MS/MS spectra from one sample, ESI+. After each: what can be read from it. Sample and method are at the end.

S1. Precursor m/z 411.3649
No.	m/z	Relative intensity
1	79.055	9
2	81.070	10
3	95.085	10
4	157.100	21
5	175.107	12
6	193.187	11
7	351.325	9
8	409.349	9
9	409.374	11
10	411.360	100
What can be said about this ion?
Fragments with one fitting formula: 81.070 C6H9+, 79.055 C6H7+. It comes off at 9.0 min.

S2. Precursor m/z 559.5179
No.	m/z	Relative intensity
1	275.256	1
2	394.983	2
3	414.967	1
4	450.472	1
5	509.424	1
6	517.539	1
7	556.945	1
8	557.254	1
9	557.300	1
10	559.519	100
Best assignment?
Tentative composition C34H68N2NaO2+. Another ion of the same compound would help confirm this. It comes off at 10.4 min.

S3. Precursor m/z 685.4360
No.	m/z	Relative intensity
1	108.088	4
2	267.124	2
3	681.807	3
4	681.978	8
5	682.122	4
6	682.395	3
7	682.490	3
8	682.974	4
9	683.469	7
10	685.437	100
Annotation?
The ion is C42H63NaO4P+. Another ion of the same compound would help confirm this. It comes off at 10.0 min.

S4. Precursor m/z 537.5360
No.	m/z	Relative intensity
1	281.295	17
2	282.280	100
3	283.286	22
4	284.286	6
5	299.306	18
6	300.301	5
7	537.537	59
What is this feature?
The ion is C34H69N2O2+. It comes off at 10.4 min.

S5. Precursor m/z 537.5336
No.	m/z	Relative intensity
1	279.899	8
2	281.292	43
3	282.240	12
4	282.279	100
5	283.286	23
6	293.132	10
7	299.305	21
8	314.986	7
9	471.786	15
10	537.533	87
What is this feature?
[M+H]+ of C34H68N2O2; a weak lead is N-[2-(hexadecanoylamino)ethyl]hexadecanamide, CCCCCCCCCCCCCCCC(=O)NCCNC(=O)CCCCCCCCCCCCCCC or something close to it. A better scan would help confirm this. It comes off at 10.3 min.
Candidates for C34H68N2O2 [M+H]+, with the chance of each: 0.57 N-[2-(hexadecanoylamino)ethyl]hexadecanamide, CCCCCCCCCCCCCCCC(=O)NCCNC(=O)CCCCCCCCCCCCCCC | 0.43 none of these
Fragment ions: 282.279 C18H36NO+ | 299.305 C18H39N2O+ | 537.533 C34H69N2O2+ precursor

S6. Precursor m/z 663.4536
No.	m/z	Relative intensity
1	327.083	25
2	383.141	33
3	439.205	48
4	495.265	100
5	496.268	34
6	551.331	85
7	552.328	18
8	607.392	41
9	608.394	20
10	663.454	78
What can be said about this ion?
[M+H]+ of C42H63O4P, probably Tris(2,4-di-tert-butylphenyl)phosphate, CC(C)(C)c1ccc(OP(=O)(Oc2ccc(C(C)(C)C)cc2C(C)(C)C)Oc2ccc(C(C)(C)C)cc2C(C)(C)C)c(C(C)(C)C)c1. It comes off at 10.0 min.

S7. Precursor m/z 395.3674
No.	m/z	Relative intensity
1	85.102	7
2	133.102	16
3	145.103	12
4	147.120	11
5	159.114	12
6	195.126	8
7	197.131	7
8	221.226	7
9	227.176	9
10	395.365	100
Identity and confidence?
Tentative composition C29H47+. A better scan would help confirm this. It comes off at 8.9 min.

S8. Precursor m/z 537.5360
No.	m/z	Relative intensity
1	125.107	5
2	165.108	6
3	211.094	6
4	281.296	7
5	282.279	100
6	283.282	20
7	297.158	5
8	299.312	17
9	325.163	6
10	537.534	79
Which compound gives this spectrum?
Tentative composition C34H69N2O2+. It comes off at 10.4 min.
Candidates for C34H68N2O2 [M+H]+, with the chance of each: 0.20 N-[2-(hexadecanoylamino)ethyl]hexadecanamide, CCCCCCCCCCCCCCCC(=O)NCCNC(=O)CCCCCCCCCCCCCCC | 0.80 none of these
Fragment ions: 125.107 C7H13N2+ | 282.279 C18H36NO+ | 537.534 C34H69N2O2+ precursor

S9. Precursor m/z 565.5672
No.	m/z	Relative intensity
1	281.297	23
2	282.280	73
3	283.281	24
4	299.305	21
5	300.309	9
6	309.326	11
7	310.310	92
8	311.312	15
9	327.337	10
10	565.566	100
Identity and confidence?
[M+H]+ of C36H72N2O2; probably N-[2-(hexadecanoylamino)ethyl]octadecanamide, CCCCCCCCCCCCCCCCCC(=O)NCCNC(=O)CCCCCCCCCCCCCCC or a near isomer. It comes off at 8.9 min.

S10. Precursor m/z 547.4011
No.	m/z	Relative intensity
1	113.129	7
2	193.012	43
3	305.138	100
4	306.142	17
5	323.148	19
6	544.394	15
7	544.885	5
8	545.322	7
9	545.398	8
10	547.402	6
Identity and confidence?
Ion C33H55O6+, likely [M+H]+ of C33H54O6; structure open. A better scan would help confirm this. It comes off at 9.6 min.
Candidates for C33H54O6 [M+H]+, with the chance of each: 0.28 trioctyl benzene-1,2,4-tricarboxylate, CCCCCCCCOC(=O)c1ccc(C(=O)OCCCCCCCC)c(C(=O)OCCCCCCCC)c1 | 0.27 Tris(2-ethylhexyl)trimellitate, CCCCC(CC)COC(=O)c1ccc(C(=O)OCC(CC)CCCC)c(C(=O)OCC(CC)CCCC)c1 | 0.45 none of these
Fragment ions: 305.138 C17H21O5+ | 323.148 C17H23O6+ | 547.402 C33H55O6+ precursor

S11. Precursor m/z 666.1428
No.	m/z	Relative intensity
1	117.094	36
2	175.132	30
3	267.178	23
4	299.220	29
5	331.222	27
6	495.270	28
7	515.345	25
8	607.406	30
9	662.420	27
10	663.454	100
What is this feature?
Unassigned. It comes off at 9.6 min.

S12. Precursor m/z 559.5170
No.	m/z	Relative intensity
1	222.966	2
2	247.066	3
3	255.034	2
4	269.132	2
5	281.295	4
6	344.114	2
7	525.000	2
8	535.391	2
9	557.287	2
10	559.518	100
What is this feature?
Tentative composition C34H68N2NaO2+. Another ion of the same compound would help confirm this. It comes off at 10.3 min.

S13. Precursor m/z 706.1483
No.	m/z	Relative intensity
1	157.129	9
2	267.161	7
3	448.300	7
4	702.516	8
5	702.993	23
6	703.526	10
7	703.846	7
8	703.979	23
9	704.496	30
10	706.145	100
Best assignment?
Not annotated. It comes off at 10.0 min.

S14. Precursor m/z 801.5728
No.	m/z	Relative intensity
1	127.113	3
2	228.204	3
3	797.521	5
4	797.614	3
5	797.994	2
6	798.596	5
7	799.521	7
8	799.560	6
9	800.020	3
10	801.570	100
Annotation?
Tentative composition C42H82NaO12+. A better scan would help confirm this. It comes off at 8.7 min.

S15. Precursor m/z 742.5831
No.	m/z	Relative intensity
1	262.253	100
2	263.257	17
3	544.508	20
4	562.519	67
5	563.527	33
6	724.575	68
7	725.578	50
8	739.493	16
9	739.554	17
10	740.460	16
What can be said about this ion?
Ion C42H80NO9+, likely [M+H]+ of C42H79NO9; structure open. A better scan would help confirm this. It comes off at 8.9 min.
Fragment ions: 262.253 C18H32N+ | 544.508 C36H66NO2+ | 562.519 C36H68NO3+ | 725.578 C42H79NO8+•

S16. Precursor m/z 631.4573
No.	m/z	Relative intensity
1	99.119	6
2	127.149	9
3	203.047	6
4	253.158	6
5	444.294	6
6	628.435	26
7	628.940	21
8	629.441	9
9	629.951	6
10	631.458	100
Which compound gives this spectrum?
Tentative composition C38H63O7+. It comes off at 10.3 min.

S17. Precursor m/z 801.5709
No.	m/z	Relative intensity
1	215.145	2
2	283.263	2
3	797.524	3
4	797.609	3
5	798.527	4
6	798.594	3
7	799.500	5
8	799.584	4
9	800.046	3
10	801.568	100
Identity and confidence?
Tentative composition C42H82NaO12+. A better scan would help confirm this. It comes off at 8.7 min.

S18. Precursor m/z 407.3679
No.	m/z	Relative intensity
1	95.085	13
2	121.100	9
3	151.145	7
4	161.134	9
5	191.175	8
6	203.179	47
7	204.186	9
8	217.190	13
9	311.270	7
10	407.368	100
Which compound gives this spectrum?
The ion is C30H47+. A better scan would help confirm this. It comes off at 8.8 min.

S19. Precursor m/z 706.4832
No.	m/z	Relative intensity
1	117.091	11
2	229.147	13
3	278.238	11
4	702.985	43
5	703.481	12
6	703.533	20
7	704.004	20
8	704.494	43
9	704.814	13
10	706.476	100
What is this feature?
Fragments with one fitting formula: 117.091 C6H13O2+. It comes off at 9.9 min.

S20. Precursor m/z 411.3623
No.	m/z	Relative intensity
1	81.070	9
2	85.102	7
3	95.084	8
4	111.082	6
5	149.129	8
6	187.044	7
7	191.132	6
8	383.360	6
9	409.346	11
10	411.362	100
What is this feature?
Ion C29H47O+, likely [M+H]+ of C29H46O; structure open. It comes off at 8.8 min.

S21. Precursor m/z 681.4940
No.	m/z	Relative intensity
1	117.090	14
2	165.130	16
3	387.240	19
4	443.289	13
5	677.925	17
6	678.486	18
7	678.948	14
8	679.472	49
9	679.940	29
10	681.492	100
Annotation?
Not annotated. It comes off at 8.7 min.

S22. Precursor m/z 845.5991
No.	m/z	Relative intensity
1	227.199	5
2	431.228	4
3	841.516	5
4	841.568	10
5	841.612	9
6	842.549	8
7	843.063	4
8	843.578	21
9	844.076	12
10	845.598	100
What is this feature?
Tentative composition C44H86NaO13+. A better scan would help confirm this. It comes off at 8.7 min.

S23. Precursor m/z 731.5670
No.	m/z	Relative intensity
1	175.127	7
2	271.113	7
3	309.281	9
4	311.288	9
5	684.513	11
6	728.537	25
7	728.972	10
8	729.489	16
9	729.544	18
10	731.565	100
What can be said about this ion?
No confident match or formula. It comes off at 8.7 min.

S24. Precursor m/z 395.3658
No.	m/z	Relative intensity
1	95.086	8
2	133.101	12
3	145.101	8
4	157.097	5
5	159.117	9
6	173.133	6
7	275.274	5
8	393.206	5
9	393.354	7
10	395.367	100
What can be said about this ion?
The ion is C29H47+. A better scan would help confirm this. It comes off at 8.9 min.

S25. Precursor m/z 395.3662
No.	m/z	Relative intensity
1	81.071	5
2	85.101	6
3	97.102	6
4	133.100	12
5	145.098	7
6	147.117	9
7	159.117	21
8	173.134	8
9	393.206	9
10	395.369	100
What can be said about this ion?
Tentative composition C29H47+. A better scan would help confirm this. It comes off at 8.9 min.

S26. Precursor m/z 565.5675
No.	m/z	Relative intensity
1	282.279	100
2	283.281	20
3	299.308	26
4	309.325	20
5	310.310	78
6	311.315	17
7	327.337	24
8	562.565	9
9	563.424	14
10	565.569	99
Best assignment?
[M+H]+ of C36H72N2O2; a weak lead is N-[2-(hexadecanoylamino)ethyl]octadecanamide, CCCCCCCCCCCCCCCCCC(=O)NCCNC(=O)CCCCCCCCCCCCCCC or something close to it. A better scan would help confirm this. It comes off at 8.8 min.
Candidates for C36H72N2O2 [M+H]+, with the chance of each: 0.69 N-[2-(hexadecanoylamino)ethyl]octadecanamide, CCCCCCCCCCCCCCCCCC(=O)NCCNC(=O)CCCCCCCCCCCCCCC | 0.31 none of these
Fragment ions: 282.279 C18H36NO+ | 310.310 C20H40NO+ | 327.337 C20H43N2O+ | 565.569 C36H73N2O2+ precursor

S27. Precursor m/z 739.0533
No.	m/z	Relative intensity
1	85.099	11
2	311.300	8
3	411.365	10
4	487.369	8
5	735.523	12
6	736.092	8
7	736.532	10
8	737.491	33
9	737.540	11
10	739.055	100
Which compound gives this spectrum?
No annotation. It comes off at 9.4 min.

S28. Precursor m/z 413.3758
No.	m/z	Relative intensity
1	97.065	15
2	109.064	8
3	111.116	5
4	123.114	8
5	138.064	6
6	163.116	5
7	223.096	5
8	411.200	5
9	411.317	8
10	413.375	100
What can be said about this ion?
Fragments with one fitting formula: 109.064 C7H9O+. It comes off at 9.7 min.

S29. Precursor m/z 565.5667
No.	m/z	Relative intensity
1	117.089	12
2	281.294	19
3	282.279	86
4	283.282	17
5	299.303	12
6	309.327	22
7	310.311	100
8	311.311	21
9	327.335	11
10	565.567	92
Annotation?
[M+H]+ of C36H72N2O2; probably N-[2-(hexadecanoylamino)ethyl]octadecanamide, CCCCCCCCCCCCCCCCCC(=O)NCCNC(=O)CCCCCCCCCCCCCCC or a near isomer. A better scan would help confirm this. It comes off at 8.8 min.
Candidates for C36H72N2O2 [M+H]+, with the chance of each: 0.74 N-[2-(hexadecanoylamino)ethyl]octadecanamide, CCCCCCCCCCCCCCCCCC(=O)NCCNC(=O)CCCCCCCCCCCCCCC | 0.26 none of these
Fragment ions: 281.294 C18H37N2+ | 282.279 C18H36NO+ | 309.327 C20H41N2+ | 310.311 C20H40NO+ | 565.567 C36H73N2O2+ precursor
